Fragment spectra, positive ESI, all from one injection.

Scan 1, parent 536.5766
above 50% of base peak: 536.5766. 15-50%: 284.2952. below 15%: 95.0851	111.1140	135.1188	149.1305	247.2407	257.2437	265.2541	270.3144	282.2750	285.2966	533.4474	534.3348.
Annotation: C36H74NO+; most likely C36H73NO as [M+H]+. No structure assigned. Retention time: 11.7 min.

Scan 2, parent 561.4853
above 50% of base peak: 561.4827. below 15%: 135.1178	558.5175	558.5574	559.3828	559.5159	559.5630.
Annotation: Ion formula C34H66NaO4+; adduct and structure open. Another ion of the same compound would help confirm this. Retention time: 11.7 min.

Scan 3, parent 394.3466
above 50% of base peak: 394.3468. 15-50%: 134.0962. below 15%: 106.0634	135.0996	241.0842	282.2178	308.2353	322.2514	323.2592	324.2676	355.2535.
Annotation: Tentatively DODPA, CC(C)(C)CC(C)(C)c1ccc(Nc2ccc(C(C)(C)CC(C)(C)C)cc2)cc1 (C28H43N, [M+H]+). Likely class: Benzene and substituted derivatives. Retention time: 12.1 min.
Chance of each structure for C28H43N [M+H]+: DODPA, CC(C)(C)CC(C)(C)c1ccc(Nc2ccc(C(C)(C)CC(C)(C)C)cc2)cc1, p=70%; CCCCCC(C)(C)c1ccc(Nc2ccc(C(C)(C)CCCCC)cc2)cc1, p=12%; CCC(C)(C)C(C)(C)c1ccc(Nc2ccc(C(C)(C)C(C)(C)CC)cc2)cc1, p=4%; not listed, p=14%
Peaks: 134.0962 C9H12N+; 308.2353 C22H30N+ (C6H14 lost); 322.2514 C23H32N+ (C5H12 lost); 323.2592 C23H33N+•; 324.2676 C23H34N+ (C5H10 lost); 394.3468 C28H44N+ precursor

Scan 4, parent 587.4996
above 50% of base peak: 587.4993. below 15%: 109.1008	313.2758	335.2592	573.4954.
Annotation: Best ion formula, uncertain: C36H68NaO4+. Another ion of the same compound would help confirm this. Retention time: 11.9 min.
Peaks: 109.1008 C8H13+; 335.2592 C21H35O3+; 587.4993 C36H68NaO4+ precursor

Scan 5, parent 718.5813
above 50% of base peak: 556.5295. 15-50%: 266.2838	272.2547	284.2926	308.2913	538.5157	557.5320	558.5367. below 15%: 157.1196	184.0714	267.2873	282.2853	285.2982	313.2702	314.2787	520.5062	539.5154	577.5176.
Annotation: A weak lead: HexCer 34:0;O3, C40H79NO9, [M+H]+. Retention time: 12.3 min.
Peaks: 266.2838 C18H36N+; 284.2926 C18H38NO+; 520.5062 C34H66NO2+; 538.5157 C34H68NO3+; 539.5154 C38H67O+; 556.5295 C34H70NO4+; 577.5176 C37H69O4+

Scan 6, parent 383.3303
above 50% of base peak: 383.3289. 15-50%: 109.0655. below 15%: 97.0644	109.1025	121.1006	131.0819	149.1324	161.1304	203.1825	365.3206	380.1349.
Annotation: Best ion formula, uncertain: C27H43O+. Likely class: Steroids and steroid derivatives. Retention time: 12.0 min.
Chance of each structure for C27H42O [M+H]+: C=C(C)CCCC(C)C1CCC2C3CCC4=CC(=O)CCC4(C)C3CCC12C, p=13%; CCC(C)C=CC(C)C1CCC2C3CCC4=CC(=O)CCC4(C)C3CCC12C, p=7%; 4,24-cholestadien-3-one, CC(C)=CCCC(C)C1CCC2C3CCC4=CC(=O)CCC4(C)C3CCC12C, p=5%; CC(=CCCC(C)C)C1CCC2C3CCC4=CC(=O)CCC4(C)C3CCC12C, p=4%; not listed, p=71%
Peaks: 97.0644 C6H9O+; 109.0655 C7H9O+; 121.1006 C9H13+; 149.1324 C11H17+; 365.3206 C27H41+ (H2O lost); 383.3289 C27H43O+ precursor

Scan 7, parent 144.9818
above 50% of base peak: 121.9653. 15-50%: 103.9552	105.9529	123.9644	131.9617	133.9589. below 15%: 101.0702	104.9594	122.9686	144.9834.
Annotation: Likely inorganic or metal-containing ion. Retention time: 12.2 min.

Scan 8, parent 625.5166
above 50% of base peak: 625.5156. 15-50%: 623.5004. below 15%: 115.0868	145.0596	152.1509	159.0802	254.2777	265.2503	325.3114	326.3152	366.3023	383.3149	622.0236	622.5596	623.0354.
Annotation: Best ion formula, uncertain: C39H70NaO4+. Another ion of the same compound would help confirm this. Retention time: 12.5 min.

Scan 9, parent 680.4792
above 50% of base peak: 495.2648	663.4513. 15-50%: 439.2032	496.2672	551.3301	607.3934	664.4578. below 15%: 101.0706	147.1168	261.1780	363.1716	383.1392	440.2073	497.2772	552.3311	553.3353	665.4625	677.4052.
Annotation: [M+NH4]+ of C42H63O4P, probably Tris(2,4-di-tert-butylphenyl)phosphate, CC(C)(C)c1ccc(OP(=O)(Oc2ccc(C(C)(C)C)cc2C(C)(C)C)Oc2ccc(C(C)(C)C)cc2C(C)(C)C)c(C(C)(C)C)c1. Likely class: Organic phosphoric acids and derivatives. Retention time: 12.4 min.
Chance of each structure for C42H63O4P [M+NH4]+: Tris(2,4-di-tert-butylphenyl)phosphate, CC(C)(C)c1ccc(OP(=O)(Oc2ccc(C(C)(C)C)cc2C(C)(C)C)Oc2ccc(C(C)(C)C)cc2C(C)(C)C)c(C(C)(C)C)c1, p=77%; not listed, p=23%
Peaks: 147.1168 C11H15+; 383.1392 C22H24O4P+; 439.2032 C26H32O4P+; 495.2648 C30H40O4P+; 497.2772 C30H42O4P+; 551.3301 C34H48O4P+; 663.4513 C42H64O4P+ (NH3 lost); 664.4578 C42H65O4P+•

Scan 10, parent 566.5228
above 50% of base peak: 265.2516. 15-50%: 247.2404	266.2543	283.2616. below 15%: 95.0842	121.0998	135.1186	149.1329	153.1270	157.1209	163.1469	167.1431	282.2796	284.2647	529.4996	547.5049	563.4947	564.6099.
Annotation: Best ion formula, uncertain: C36H69O4+. What was isolated is the M+1 isotope of that ion. Retention time: 11.9 min.

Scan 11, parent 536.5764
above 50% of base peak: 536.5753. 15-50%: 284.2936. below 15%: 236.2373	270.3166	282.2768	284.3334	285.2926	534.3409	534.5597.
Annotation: Tentatively N-octadecyloctadecanamide, CCCCCCCCCCCCCCCCCCNC(=O)CCCCCCCCCCCCCCCCC or a related isomer (C36H73NO, [M+H]+). Retention time: 12.2 min.
Chance of each structure for C36H73NO [M+H]+: N-octadecyloctadecanamide, CCCCCCCCCCCCCCCCCCNC(=O)CCCCCCCCCCCCCCCCC, p=66%; 16-methyl-N-(16-methylheptadecyl)heptadecanamide, CC(C)CCCCCCCCCCCCCCCNC(=O)CCCCCCCCCCCCCCC(C)C, p=4%; not listed, p=30%
Peaks: 236.2373 C16H30N+; 282.2768 C18H36NO+; 284.2936 C18H38NO+; 536.5753 C36H74NO+ precursor

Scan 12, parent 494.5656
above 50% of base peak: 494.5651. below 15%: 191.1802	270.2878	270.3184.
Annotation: Best ion formula, uncertain: C34H72N+. Retention time: 11.5 min.

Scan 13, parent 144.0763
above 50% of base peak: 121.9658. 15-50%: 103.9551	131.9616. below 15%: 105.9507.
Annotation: Likely inorganic or metal-containing ion. Retention time: 11.3 min.

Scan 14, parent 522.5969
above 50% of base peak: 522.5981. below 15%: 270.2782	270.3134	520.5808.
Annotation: Ion formula C36H76N+; adduct and structure open. This scan alone may not settle the call. Retention time: 11.4 min.

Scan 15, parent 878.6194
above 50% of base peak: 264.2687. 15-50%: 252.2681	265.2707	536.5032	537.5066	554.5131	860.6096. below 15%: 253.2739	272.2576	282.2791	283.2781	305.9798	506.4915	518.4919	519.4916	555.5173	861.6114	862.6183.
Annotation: A weak lead: Hex2Cer 34:1;O3, C46H87NO14, [M+H]+. Retention time: 11.4 min.
Peaks: 252.2681 C17H34N+; 264.2687 C18H34N+; 272.2576 C16H34NO2+; 282.2791 C18H36NO+; 518.4919 C34H64NO2+; 536.5032 C34H66NO3+; 554.5131 C34H68NO4+; 860.6096 C46H86NO13+ (H2O lost)

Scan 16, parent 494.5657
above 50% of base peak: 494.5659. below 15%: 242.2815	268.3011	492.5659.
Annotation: Best ion formula, uncertain: C34H72N+. Retention time: 12.1 min.

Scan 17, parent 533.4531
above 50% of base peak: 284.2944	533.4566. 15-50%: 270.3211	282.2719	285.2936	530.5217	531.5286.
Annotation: Ion formula C32H62NaO4+; adduct and structure open. Another ion of the same compound would help confirm this. Much of the strong signal is not assigned to this ion. Retention time: 12.0 min.

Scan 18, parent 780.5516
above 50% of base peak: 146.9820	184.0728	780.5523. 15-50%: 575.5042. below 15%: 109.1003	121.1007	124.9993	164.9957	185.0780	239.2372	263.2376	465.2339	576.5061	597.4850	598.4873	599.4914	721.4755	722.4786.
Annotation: Best ion formula, uncertain: C42H80NNaO8P+. Likely class: Glycerophospholipids. Retention time: 11.4 min.
Peaks: 146.9820 C2H5NaO4P+; 721.4755 C39H71NaO8P+ (C3H9N lost); 780.5523 C42H80NNaO8P+ precursor

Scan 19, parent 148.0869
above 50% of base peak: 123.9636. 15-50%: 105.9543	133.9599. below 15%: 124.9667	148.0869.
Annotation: Likely inorganic or metal-containing ion. Retention time: 12.0 min.

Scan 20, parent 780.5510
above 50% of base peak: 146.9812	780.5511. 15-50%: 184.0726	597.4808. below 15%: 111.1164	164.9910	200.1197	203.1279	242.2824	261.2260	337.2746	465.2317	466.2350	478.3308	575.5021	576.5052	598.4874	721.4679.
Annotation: A weak lead: PC 34:2, C42H80NO8P, [M+Na]+. Retention time: 11.9 min.
Peaks: 111.1164 C8H15+; 146.9812 C2H5NaO4P+; 164.9910 C2H7NaO5P+; 203.1279 C10H19O4+; 242.2824 C16H36N+; 337.2746 C21H37O3+; 478.3308 C24H49NO6P+; 780.5511 C42H80NNaO8P+ precursor

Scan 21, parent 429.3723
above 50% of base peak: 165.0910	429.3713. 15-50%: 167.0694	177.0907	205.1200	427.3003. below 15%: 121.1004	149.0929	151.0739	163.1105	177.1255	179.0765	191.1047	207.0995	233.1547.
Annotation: Ion formula C29H49O2+; adduct and structure open. This scan alone may not settle the call. Retention time: 12.4 min.

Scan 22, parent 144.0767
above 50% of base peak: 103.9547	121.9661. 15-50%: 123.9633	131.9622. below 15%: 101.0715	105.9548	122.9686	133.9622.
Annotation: Likely inorganic or metal-containing ion. Retention time: 11.7 min.

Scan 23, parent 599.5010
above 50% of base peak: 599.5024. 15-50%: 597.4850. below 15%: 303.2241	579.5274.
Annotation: Ion formula C37H68NaO4+; adduct and structure open. Another ion of the same compound would help confirm this. Retention time: 12.0 min.

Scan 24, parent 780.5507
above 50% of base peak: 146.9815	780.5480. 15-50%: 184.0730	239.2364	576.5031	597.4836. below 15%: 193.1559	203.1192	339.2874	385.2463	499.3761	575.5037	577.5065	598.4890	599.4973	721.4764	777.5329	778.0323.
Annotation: A weak lead: PC 34:2, C42H80NO8P, [M+Na]+. Retention time: 12.4 min.
Peaks: 146.9815 C2H5NaO4P+; 193.1559 C11H22NaO+; 239.2364 C16H31O+; 385.2463 C19H39NaO4P+; 575.5037 C37H67O4+; 721.4764 C39H71NaO8P+ (C3H9N lost); 780.5480 C42H80NNaO8P+ precursor

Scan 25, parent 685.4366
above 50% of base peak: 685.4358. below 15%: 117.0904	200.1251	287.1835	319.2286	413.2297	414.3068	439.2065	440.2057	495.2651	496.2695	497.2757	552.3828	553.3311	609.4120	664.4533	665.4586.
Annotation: Best ion formula, uncertain: C42H63NaO4P+. Another ion of the same compound would help confirm this. Retention time: 12.4 min.

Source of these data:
Organism or sample type: Homo sapiens
Instrument: maXis
Study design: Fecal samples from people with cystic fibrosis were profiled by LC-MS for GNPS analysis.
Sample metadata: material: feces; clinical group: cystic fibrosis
Title: CF Fecal study
